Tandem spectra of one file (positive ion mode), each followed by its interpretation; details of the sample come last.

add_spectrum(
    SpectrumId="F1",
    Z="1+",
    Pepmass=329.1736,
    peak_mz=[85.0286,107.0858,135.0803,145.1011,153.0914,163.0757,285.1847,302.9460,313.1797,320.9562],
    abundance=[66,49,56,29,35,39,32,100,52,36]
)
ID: By mass alone: 145.1011 C11H13+, 107.0858 C8H11+, 85.0286 C4H5O2+. It comes off at 8.4 min.

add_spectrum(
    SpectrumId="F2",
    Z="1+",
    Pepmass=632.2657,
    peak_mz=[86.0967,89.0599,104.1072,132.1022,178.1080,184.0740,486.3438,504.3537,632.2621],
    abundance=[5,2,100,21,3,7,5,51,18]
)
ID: By mass alone: 132.1022 C6H14NO2+, 104.1072 C5H14NO+. Possible markers: 104.1072 (choline). It comes off at 9.3 min.

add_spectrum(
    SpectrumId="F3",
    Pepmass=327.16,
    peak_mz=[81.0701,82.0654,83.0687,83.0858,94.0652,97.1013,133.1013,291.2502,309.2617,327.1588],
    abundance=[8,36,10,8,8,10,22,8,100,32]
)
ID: By mass alone: 133.1013 C10H13+, 97.1013 C7H13+, 94.0652 C6H8N+, 83.0858 C6H11+, 82.0654 C5H8N+, 81.0701 C6H9+. It comes off at 8.8 min.

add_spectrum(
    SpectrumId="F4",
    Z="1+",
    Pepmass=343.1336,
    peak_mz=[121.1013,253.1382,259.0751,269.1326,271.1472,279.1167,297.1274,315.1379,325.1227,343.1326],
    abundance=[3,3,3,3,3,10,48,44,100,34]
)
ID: No confident match or formula. It comes off at 8.4 min.

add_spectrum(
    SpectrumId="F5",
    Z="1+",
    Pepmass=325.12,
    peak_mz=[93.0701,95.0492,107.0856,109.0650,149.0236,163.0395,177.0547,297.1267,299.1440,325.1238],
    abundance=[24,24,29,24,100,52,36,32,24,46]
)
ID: By mass alone: 109.0650 C7H9O+, 107.0856 C8H11+, 95.0492 C6H7O+, 93.0701 C7H9+. It comes off at 8.0 min.

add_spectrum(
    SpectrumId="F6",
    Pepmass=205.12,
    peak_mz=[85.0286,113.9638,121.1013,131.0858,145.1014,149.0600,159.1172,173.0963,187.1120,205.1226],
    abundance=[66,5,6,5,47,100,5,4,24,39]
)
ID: By mass alone: 131.0858 C10H11+, 121.1013 C9H13+, 85.0286 C4H5O2+. It comes off at 8.7 min.

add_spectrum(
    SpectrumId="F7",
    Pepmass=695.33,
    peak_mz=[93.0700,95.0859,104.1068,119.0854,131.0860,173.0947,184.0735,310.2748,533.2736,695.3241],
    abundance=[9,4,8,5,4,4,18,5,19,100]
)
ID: By mass alone: 131.0860 C10H11+, 119.0854 C9H11+, 104.1068 C5H14NO+, 95.0859 C7H11+, 93.0700 C7H9+. Possible markers: 104.1068 (choline). It comes off at 9.3 min.

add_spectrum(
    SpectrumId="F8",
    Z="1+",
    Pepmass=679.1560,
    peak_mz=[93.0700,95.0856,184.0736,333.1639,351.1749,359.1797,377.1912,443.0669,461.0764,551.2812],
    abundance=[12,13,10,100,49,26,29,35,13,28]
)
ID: By mass alone: 95.0856 C7H11+, 93.0700 C7H9+. It comes off at 9.0 min.

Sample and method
Species named by the depositors: Pseudonitzschia
Instrument: Q-Exactive
Preparation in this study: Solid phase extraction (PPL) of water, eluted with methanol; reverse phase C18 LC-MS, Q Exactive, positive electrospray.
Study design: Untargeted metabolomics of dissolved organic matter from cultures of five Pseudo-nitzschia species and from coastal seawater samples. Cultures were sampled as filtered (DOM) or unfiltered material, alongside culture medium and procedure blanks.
Extract: unfiltered
Material: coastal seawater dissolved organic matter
Setting: coastal seawater site
Data set: Pseudonitzschia Metabolomes
MassIVE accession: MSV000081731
